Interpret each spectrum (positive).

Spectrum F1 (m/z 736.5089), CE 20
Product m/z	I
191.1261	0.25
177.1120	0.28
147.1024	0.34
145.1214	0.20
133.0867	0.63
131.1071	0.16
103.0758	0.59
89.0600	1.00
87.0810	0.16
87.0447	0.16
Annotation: Small ions: 89.0600 C4H9O2+, 87.0447 C4H7O2+. The spectrum may be mixed. Retention 313 s.

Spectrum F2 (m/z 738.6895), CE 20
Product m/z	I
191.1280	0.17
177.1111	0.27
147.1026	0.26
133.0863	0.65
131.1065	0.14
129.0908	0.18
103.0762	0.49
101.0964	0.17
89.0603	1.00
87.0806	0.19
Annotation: Small ions: 147.1026 C7H15O3+, 89.0603 C4H9O2+. The spectrum may be mixed. Retention 316 s.

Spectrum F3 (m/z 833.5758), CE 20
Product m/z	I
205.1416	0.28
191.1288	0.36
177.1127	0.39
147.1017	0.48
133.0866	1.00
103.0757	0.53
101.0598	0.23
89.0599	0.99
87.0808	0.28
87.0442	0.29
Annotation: Small ions: 89.0599 C4H9O2+, 87.0442 C4H7O2+. The spectrum may be mixed. Retention 319 s.

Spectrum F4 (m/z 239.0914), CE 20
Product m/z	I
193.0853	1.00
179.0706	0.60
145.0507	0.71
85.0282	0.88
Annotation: C12H15O5+; most likely C12H14O5 as [M+H]+. No structure assigned. Estimated probability 0.70. Retention 315 s.
Annotated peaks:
  m/z 85.0282 C4H5O2+ (C8H10O3 lost)
  m/z 145.0507 C6H9O4+ (C6H6O lost)
  m/z 179.0706 C10H11O3+ (C2H4O2 lost)
  m/z 193.0853 C11H13O3+ (CH2O2 lost)
Ranked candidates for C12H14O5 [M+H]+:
  22% 3-(4-methoxyphenyl)pentanedioic acid, COc1ccc(C(CC(=O)O)CC(=O)O)cc1
  11% CCCc1cc2c(c(=O)o1)C(=O)C(O)C(C)O2
  5% COc1cc2c(cc1CCC(=O)O)OCCO2
  62% something else

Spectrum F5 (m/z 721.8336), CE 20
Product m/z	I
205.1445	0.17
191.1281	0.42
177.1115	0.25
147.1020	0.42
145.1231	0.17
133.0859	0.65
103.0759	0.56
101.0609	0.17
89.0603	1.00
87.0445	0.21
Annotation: Small ions: 101.0609 C5H9O2+, 89.0603 C4H9O2+, 87.0445 C4H7O2+. The spectrum may be mixed. Retention 311 s.

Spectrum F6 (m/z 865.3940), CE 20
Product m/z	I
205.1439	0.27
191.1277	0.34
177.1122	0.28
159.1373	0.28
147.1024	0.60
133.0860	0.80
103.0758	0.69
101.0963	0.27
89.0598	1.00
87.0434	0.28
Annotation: Small ions: 89.0598 C4H9O2+, 87.0434 C4H7O2+. The spectrum may be mixed. Retention 313 s.

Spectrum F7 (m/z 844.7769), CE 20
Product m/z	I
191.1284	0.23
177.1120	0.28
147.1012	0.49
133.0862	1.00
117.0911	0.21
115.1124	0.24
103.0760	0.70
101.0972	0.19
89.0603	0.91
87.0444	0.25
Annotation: Small ions: 101.0972 C6H13O+, 89.0603 C4H9O2+, 87.0444 C4H7O2+. The spectrum may be mixed. Retention 314 s.

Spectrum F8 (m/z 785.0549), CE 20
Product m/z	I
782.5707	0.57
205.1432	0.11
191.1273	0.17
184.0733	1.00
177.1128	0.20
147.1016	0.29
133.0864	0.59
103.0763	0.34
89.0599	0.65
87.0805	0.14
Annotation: Small ions: 103.0763 C5H11O2+, 89.0599 C4H9O2+. The spectrum may be mixed. Retention 313 s.

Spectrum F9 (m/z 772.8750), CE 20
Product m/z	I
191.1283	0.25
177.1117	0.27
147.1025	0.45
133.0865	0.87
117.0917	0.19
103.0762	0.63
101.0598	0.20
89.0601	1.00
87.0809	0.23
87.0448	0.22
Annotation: Small ions: 147.1025 C7H15O3+, 103.0762 C5H11O2+, 89.0601 C4H9O2+, 87.0448 C4H7O2+. The spectrum may be mixed. Retention 310 s.

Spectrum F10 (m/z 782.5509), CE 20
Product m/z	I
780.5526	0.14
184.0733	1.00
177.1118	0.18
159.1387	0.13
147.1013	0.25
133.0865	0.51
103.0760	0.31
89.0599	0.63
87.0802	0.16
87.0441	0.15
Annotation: Small ions: 89.0599 C4H9O2+, 87.0441 C4H7O2+. Retention 316 s.

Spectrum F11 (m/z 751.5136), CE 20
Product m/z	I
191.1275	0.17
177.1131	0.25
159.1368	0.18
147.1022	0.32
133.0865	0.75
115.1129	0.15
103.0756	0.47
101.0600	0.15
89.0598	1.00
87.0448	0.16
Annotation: Small ions: 115.1129 C7H15O+, 89.0598 C4H9O2+, 87.0448 C4H7O2+. The spectrum may be mixed. Retention 312 s.

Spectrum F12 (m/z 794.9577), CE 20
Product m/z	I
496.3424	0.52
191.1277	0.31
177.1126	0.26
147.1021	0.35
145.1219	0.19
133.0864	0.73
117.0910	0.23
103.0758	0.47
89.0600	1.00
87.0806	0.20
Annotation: Small ions: 89.0600 C4H9O2+. The spectrum may be mixed. Retention 317 s.

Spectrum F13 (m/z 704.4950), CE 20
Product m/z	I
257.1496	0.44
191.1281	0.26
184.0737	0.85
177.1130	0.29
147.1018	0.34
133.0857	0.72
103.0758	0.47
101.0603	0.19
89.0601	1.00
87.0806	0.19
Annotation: Small ions: 89.0601 C4H9O2+. The spectrum may be mixed. Retention 316 s.

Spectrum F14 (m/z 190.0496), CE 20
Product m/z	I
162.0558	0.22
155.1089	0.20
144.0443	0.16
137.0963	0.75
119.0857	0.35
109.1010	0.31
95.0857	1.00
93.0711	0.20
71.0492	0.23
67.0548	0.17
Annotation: Ion formula C10H8NO3+; adduct and structure open. A better scan would help confirm this. Some main peaks are unassigned, so the spectrum may be mixed. Retention 317 s.

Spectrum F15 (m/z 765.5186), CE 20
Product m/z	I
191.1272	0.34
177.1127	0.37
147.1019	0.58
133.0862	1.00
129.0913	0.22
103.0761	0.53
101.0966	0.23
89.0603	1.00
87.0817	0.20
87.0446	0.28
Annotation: Small ions: 89.0603 C4H9O2+, 87.0817 C5H11O+, 87.0446 C4H7O2+. The spectrum may be mixed. Retention 314 s.

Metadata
Organism: Homo sapiens
MS platform: Bruker Impact II QqTOF
Material: serum
Method: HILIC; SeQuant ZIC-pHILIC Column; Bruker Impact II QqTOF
Clinical group: decompensated NAFLD-related cirrhosis
This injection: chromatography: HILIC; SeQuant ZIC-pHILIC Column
Dataset: Cirrhosis-related metabolomics study
